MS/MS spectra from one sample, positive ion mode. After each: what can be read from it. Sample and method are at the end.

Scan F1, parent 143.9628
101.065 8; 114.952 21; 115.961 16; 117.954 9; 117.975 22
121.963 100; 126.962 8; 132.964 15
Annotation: Reads as inorganic or metal-containing ion. Elutes at 433 s.

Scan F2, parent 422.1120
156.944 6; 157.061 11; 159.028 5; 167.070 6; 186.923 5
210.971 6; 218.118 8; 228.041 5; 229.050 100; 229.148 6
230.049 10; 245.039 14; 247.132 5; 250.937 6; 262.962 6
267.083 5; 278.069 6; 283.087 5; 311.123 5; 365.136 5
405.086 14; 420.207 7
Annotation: C19H20NO10+; most likely C19H16O10 as [M+NH4]+. No structure assigned. Another ion of the same compound would help confirm this. Elutes at 151 s.
Annotated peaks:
159.028 = C6H7O5+
167.070 = C9H11O3+
210.971 = C4H3O10+
218.118 = C13H16NO2+
229.050 = C13H9O4+
230.049 = C5H12NO9+
267.083 = C13H15O6+

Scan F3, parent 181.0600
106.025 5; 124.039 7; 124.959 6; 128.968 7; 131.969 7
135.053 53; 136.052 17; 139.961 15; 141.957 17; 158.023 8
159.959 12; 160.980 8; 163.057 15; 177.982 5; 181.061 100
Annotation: C8H9N2O3+; most likely C8H8N2O3 as [M+H]+. No structure assigned. Elutes at 91 s.

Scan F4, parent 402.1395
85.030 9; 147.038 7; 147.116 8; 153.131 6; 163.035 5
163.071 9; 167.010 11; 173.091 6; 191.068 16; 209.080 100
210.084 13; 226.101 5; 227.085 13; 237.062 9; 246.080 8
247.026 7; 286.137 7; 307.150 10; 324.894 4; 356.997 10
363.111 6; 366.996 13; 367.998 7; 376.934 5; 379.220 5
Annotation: Tentative composition C17H24NO10+. Elutes at 137 s.
Annotated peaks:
147.116 = C11H15+
191.068 = C11H11O3+
209.080 = C11H13O4+
246.080 = C6H16NO9+

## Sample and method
Sample origin: Homo sapiens
Mass spectrometer: maXis
Material: urine
Clinical group: healthy
Project: DrugMetabolism
